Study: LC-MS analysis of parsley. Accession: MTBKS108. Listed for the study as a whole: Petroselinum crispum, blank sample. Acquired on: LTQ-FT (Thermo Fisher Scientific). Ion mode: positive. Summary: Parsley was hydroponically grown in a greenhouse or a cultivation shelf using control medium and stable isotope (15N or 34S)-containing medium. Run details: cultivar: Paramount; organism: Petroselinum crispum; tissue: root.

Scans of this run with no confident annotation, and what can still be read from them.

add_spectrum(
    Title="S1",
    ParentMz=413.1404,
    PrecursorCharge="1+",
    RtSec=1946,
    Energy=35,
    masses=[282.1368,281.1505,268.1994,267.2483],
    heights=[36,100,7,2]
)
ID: Tentatively N6-Threonylcarbamoyladenosine, CC(O)C(NC(=O)Nc1ncnc2c1ncn2C1OC(CO)C(O)C1O)C(=O)O (C15H20N6O8, [M+H]+). This scan alone may not settle the call. Confidence 0.61.
Candidates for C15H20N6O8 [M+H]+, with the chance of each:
  N6-Threonylcarbamoyladenosine, CC(O)C(NC(=O)Nc1ncnc2c1ncn2C1OC(CO)C(O)C1O)C(=O)O, p=61%
  something else, p=39%

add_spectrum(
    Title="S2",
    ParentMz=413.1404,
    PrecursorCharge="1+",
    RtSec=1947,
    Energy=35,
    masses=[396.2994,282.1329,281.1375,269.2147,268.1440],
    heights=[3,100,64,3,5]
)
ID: Tentatively N6-Threonylcarbamoyladenosine, CC(O)C(NC(=O)Nc1ncnc2c1ncn2C1OC(CO)C(O)C1O)C(=O)O (C15H20N6O8, [M+H]+). This scan alone may not settle the call. Confidence 0.61.
Candidates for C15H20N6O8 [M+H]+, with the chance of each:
  N6-Threonylcarbamoyladenosine, CC(O)C(NC(=O)Nc1ncnc2c1ncn2C1OC(CO)C(O)C1O)C(=O)O, p=61%
  something else, p=39%

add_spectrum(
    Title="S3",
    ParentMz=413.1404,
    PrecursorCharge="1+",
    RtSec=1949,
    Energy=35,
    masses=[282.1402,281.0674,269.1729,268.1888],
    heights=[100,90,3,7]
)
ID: Best ion formula, uncertain: C15H21N6O8+. This scan alone may not settle the call. Much of the strong signal is not assigned to this ion.

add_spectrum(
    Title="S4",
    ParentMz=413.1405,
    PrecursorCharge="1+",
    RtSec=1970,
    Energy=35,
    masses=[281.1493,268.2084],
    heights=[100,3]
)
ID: Tentatively N6-Threonylcarbamoyladenosine, CC(O)C(NC(=O)Nc1ncnc2c1ncn2C1OC(CO)C(O)C1O)C(=O)O (C15H20N6O8, [M+H]+). This scan alone may not settle the call. Confidence 0.55.
Candidates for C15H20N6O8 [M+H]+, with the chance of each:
  N6-Threonylcarbamoyladenosine, CC(O)C(NC(=O)Nc1ncnc2c1ncn2C1OC(CO)C(O)C1O)C(=O)O, p=55%
  something else, p=45%

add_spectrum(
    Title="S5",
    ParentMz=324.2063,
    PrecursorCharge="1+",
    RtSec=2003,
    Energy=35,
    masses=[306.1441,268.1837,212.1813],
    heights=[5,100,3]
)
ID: Best ion formula, uncertain: C20H26N3O+. This scan alone may not settle the call.

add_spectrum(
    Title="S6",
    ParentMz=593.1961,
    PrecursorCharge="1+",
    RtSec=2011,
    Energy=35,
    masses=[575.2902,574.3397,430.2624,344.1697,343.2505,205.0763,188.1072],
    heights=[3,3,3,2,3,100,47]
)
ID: Tentative formulas, best first: C27H33N2O13+, score 0.13.

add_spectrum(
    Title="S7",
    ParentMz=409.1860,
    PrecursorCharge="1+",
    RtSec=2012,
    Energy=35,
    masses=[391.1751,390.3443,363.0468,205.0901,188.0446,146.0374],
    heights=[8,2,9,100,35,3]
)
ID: Tentative formulas, best first: C13H35N2O8P2+, score 0.34.

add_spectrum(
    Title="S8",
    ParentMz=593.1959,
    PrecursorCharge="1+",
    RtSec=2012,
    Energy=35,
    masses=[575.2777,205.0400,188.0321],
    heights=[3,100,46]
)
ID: Tentative formulas, best first: C27H33N2O13+, score 0.13.
